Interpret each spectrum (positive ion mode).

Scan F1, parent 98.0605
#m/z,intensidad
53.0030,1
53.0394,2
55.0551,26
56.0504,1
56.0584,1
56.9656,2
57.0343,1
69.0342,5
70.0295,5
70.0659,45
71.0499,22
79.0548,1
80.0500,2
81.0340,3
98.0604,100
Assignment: Losses from the precursor: HCN to 71.0499, CO to 70.0659, C2H4 to 70.0295, HNCO to 55.0551. RT = 1.4 min

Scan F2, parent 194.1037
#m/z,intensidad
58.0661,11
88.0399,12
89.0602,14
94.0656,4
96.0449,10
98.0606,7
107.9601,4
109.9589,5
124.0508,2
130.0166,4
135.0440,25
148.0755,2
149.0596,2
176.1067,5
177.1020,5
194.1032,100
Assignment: Best ion formula, uncertain: C8H12N5O+. The call may need more than this one scan. RT = 1.4 min

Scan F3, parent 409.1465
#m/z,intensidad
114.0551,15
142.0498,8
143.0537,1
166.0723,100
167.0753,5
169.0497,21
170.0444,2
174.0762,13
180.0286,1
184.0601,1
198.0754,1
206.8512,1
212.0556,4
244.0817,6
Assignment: Fragments with one fitting formula: 174.0762 C7H12NO4+, 169.0497 C8H9O4+, 166.0723 C6H8N5O+, 142.0498 C6H8NO3+, 114.0551 C5H8NO2+. Ranked ion formulas (unconfirmed): C16H21N6O7+ (83% of fragment height). RT = 1.5 min

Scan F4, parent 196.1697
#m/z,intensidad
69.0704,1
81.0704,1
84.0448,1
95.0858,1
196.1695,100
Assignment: Likely formula C12H21NO ([M+H]+, ion C12H22NO+). RT = 1.5 min.
Annotated peaks: 69.0704: C5H9+ | 81.0704: C6H9+ | 84.0448: C4H6NO+ | 95.0858: C7H11+ | 196.1695: C12H22NO+ precursor

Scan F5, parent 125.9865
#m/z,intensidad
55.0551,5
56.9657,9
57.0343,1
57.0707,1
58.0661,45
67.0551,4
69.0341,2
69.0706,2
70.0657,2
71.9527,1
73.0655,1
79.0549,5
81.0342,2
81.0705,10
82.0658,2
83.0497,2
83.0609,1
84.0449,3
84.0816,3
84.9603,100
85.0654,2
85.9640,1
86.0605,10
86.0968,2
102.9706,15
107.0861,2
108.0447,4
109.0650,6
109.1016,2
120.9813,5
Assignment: Unassigned. RT = 1.5 min

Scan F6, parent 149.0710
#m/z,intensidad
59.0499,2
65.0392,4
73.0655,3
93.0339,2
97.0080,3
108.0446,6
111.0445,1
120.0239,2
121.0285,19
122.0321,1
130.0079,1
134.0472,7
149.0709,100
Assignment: Ion formula C8H9N2O+; adduct and structure open. RT = 1.5 min

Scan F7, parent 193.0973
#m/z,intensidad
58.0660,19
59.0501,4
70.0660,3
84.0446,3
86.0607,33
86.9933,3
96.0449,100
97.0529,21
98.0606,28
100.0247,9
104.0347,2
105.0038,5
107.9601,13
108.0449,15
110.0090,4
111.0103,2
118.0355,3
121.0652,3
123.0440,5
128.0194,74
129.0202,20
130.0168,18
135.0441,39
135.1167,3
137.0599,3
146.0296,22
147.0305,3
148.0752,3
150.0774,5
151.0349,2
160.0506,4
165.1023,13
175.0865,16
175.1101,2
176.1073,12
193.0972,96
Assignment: Best ion formula, uncertain: C10H13N2O2+. RT = 1.5 min.
Annotated peaks: 58.0660: C3H8N+ | 86.0607: C4H8NO+ | 96.0449: C5H6NO+ (loss of C5H7NO) | 98.0606: C5H8NO+ (loss of C5H5NO) | 108.0449: C6H6NO+ (loss of C4H7NO) | 123.0440: C7H7O2+ (loss of C3H6N2) | 135.0441: C8H7O2+ (loss of C2H6N2) | 165.1023: C9H13N2O+ (loss of CO) | 175.0865: C10H11N2O+ (loss of H2O) | 193.0972: C10H13N2O2+ precursor

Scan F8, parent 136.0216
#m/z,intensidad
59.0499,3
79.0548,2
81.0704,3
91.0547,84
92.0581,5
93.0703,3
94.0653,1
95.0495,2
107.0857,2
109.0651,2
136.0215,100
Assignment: Best ion formula, uncertain: C7H6NS+. The call may need more than this one scan. RT = 1.6 min

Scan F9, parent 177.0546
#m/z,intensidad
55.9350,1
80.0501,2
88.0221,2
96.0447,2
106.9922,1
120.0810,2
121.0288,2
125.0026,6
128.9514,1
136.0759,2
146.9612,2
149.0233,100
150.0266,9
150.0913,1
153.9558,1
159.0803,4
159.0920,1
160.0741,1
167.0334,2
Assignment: Best ion formula, uncertain: C10H9O3+. Possibly formed in the source. RT = 1.6 min.
Annotated peaks: 149.0233: C8H5O3+ (loss of C2H4)

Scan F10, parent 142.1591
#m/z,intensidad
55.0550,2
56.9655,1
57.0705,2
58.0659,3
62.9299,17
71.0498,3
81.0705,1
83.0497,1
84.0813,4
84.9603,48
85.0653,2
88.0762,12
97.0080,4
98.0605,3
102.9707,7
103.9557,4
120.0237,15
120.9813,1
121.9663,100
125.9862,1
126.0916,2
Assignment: Ion formula C9H20N+; adduct and structure open. This scan alone may not settle the call. Much of the strong signal is not assigned to this ion. RT = 1.6 min

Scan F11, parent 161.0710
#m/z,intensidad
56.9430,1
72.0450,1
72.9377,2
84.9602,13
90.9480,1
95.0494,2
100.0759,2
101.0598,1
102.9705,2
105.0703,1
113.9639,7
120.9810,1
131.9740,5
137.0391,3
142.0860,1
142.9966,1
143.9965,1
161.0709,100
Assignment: Fragments with one fitting formula: 105.0703 C8H9+. RT = 1.6 min

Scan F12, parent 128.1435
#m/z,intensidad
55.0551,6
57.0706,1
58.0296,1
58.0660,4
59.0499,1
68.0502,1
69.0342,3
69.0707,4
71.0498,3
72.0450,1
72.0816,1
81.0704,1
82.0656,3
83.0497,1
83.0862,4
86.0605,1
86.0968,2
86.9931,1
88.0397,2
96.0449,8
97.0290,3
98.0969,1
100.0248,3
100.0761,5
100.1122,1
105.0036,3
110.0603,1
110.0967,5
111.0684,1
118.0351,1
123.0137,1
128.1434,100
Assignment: Ion formula C8H18N+; adduct and structure open. This scan alone may not settle the call. RT = 1.6 min

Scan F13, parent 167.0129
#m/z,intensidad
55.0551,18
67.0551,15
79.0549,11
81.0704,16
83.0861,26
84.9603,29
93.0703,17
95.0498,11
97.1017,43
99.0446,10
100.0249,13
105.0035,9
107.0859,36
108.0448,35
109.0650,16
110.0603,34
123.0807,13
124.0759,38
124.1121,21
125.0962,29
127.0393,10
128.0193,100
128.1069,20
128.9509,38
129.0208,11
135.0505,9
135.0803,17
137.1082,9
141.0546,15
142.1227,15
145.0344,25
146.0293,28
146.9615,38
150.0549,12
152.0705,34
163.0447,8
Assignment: Reads as inorganic or metal-containing ion. This scan alone may not settle the call. RT = 1.6 min

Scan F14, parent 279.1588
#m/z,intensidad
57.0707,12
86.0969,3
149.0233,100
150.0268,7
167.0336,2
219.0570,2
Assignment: Likely formula C16H22O4 ([M+H]+, ion C16H23O4+). Likely class: Benzene and substituted derivatives. RT = 1.6 min.
Annotated peaks: 57.0707: C4H9+ | 149.0233: C8H5O3+
Possible structures for C16H22O4 [M+H]+ (probability): 30% Dibutyl phthalate, CCCCOC(=O)c1ccccc1C(=O)OCCCC | 11% Diisobutyl phthalate, CC(C)COC(=O)c1ccccc1C(=O)OCC(C)C | 59% something else

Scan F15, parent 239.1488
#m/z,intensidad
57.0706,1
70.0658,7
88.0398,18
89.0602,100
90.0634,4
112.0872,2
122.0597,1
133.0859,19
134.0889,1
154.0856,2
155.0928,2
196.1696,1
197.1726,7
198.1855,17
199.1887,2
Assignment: [M+H]+ of C10H22O6; best candidate, uncertain: pentaethylene glycol, OCCOCCOCCOCCOCCO. RT = 1.6 min.
Annotated peaks: 89.0602: C4H9O2+ | 133.0859: C6H13O3+
Possible structures for C10H22O6 [M+H]+ (probability): 56% pentaethylene glycol, OCCOCCOCCOCCOCCO | 44% something else

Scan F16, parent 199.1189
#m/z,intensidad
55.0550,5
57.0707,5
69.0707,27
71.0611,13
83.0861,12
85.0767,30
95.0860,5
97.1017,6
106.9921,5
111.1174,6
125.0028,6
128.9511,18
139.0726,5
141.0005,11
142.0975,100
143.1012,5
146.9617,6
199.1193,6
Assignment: [M+H]+ of C8H14N4O2; best candidate, uncertain: Mebicar, CN1C(=O)N(C)C2C1N(C)C(=O)N2C. Likely class: Azolidines. RT = 1.6 min.
Annotated peaks: 55.0550: C4H7+ | 57.0707: C4H9+ | 69.0707: C5H9+ | 71.0611: C3H7N2+ | 83.0861: C6H11+ | 85.0767: C4H9N2+ | 142.0975: C6H12N3O+ (loss of C2H3NO) | 199.1193: C8H15N4O2+ precursor
Possible structures for C8H14N4O2 [M+H]+ (probability): 67% Mebicar, CN1C(=O)N(C)C2C1N(C)C(=O)N2C | 5% CN1C(=O)N(C)C2(C)C1NC(=O)N2C | 3% CN1C(=O)NC2(C)C1N(C)C(=O)N2C (in silico) | 25% something else

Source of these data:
Species named by the depositors: Water
Sample: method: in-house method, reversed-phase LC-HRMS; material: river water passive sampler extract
Keywords: Network
MassIVE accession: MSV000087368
